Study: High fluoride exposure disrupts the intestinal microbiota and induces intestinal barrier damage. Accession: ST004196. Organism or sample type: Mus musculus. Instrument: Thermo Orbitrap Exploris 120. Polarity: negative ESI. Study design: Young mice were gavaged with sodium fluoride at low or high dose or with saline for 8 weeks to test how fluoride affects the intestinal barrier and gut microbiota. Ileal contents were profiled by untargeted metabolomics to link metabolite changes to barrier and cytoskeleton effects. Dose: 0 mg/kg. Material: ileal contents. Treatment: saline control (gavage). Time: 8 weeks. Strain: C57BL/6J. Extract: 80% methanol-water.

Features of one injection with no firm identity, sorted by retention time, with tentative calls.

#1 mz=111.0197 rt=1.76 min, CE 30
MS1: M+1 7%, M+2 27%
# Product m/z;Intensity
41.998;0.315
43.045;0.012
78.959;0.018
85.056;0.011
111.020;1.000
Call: C4H3N2O2-; most likely C4H4N2O2 as [M-H]-. No structure assigned. Estimated probability 0.78.
Assigned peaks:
- m/z 41.998 CNO- (C3H3NO lost)
- m/z 111.020 C4H3N2O2- (precursor)
Possible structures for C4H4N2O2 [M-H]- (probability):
- Uracil, O=c1cc[nH]c(=O)[nH]1: 0.41
- something else: 0.59

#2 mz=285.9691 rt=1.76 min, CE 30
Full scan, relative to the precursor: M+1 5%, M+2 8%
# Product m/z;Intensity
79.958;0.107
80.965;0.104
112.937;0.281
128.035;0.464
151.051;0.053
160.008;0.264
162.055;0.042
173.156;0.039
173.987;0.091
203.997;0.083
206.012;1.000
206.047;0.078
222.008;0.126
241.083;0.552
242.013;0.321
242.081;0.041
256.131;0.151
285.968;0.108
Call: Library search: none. Formula: undetermined. Mass differences fit SO3 to 206.012.

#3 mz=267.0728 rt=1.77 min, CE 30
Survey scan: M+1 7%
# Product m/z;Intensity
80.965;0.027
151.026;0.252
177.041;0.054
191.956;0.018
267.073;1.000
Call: C10H11N4O5-; most likely C10H12N4O5 as [M-H]-. No structure assigned. Estimated probability 0.83.
Assigned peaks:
- m/z 151.026 C5H3N4O2- (C5H8O3 lost)
- m/z 177.041 C7H5N4O2- (C3H6O3 lost)
- m/z 267.073 C10H11N4O5- (precursor)
Possible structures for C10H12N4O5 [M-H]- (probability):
- O=c1[nH]cnc2c1[nH]c(=O)n2C1CC(O)C(CO)O1: 0.13
- Oxetanocin X, OCC1OC(n2cnc3c(O)nc(O)nc32)C1CO: 0.07
- O=c1[nH]c(=O)c2ncn(C3CC(O)C(CO)O3)c2[nH]1: 0.06
- something else: 0.74

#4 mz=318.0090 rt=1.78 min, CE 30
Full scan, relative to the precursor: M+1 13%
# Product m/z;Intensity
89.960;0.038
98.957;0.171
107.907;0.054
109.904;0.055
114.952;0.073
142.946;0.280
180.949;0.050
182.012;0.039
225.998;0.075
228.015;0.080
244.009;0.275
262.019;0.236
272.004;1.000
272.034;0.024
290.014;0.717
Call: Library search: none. Ranked ion formulas (unconfirmed): C10H8NO11- 0.89. Assuming C10H8NO11-: assigned ions: 290.014 C9H8NO10-, 272.004 C9H6NO9-, 262.019 C8H8NO9-, 244.009 C8H6NO8-, 228.015 C8H6NO7-. Mass differences fit CO to 290.014, CH2O2 to 272.004, C2H2O3 to 244.009.

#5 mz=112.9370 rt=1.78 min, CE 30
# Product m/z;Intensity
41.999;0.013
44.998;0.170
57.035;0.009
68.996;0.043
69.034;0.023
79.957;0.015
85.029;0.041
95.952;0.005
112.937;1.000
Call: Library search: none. Formula: undetermined.

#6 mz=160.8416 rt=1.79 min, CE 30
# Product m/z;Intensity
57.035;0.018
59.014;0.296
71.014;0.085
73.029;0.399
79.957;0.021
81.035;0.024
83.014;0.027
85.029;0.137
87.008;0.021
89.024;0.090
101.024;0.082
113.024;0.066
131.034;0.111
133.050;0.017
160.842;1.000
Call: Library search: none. Formula: undetermined. The spectrum may be mixed.

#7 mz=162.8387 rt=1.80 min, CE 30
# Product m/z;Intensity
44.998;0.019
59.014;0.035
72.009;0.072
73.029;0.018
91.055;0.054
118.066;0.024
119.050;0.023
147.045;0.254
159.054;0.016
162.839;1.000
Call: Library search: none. Formula: undetermined.

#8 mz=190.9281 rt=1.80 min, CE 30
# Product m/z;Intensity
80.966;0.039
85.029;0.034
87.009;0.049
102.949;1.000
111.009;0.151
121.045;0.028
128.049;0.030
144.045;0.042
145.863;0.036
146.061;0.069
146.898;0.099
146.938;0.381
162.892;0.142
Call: Reads as inorganic or metal-containing ion. Estimated probability 0.80.
